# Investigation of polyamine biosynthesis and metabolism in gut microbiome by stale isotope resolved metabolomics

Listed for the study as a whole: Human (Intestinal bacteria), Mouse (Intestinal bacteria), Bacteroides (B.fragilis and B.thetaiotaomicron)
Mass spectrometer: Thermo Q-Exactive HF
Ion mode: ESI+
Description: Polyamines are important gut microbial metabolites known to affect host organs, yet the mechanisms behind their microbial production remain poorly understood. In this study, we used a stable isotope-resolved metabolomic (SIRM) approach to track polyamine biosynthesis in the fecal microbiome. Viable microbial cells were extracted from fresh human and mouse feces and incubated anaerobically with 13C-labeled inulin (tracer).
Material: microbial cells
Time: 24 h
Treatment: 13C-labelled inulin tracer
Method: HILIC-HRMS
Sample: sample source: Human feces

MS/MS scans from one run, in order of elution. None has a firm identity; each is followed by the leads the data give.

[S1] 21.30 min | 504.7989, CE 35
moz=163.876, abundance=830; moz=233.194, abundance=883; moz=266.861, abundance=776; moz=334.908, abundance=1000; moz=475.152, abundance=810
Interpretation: Likely inorganic or metal-containing ion.

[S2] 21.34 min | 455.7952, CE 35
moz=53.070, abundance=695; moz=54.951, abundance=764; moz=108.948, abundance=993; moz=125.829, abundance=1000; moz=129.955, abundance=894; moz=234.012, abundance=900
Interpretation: Likely inorganic or metal-containing ion.

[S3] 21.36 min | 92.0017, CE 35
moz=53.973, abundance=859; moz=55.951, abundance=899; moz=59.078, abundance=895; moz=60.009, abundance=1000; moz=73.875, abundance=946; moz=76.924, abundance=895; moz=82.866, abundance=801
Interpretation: Likely inorganic or metal-containing ion.

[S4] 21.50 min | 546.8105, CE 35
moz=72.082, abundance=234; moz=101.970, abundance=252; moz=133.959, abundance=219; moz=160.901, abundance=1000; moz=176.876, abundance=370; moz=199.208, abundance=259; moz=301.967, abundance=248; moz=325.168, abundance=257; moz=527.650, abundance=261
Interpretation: Likely inorganic or metal-containing ion.

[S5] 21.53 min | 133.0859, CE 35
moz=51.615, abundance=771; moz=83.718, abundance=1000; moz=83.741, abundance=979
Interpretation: Ion formula C6H13O3+; adduct and structure open. A better scan would help confirm this. Much of the strong signal is not assigned to this ion.

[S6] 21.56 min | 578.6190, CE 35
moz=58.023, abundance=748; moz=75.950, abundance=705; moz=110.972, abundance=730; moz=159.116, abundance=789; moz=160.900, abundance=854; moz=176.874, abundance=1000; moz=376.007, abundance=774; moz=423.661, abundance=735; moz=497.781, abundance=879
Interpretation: Likely inorganic or metal-containing ion.

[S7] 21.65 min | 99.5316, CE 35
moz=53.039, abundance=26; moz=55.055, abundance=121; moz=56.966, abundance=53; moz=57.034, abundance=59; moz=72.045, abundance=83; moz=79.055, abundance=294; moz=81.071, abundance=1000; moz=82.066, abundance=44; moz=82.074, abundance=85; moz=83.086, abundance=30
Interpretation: No confident match or formula.

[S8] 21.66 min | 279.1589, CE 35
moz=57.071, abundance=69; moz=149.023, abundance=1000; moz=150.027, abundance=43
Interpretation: Likely formula C16H22O4 ([M+H]+, ion C16H23O4+). Class: Benzene and substituted derivatives.
Annotated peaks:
  57.071 C4H9+
  149.023 C8H5O3+
Candidates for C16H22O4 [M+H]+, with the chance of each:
  30% Dibutyl phthalate, CCCCOC(=O)c1ccccc1C(=O)OCCCC
  9% Diisobutyl phthalate, CC(C)COC(=O)c1ccccc1C(=O)OCC(C)C
  61% something else
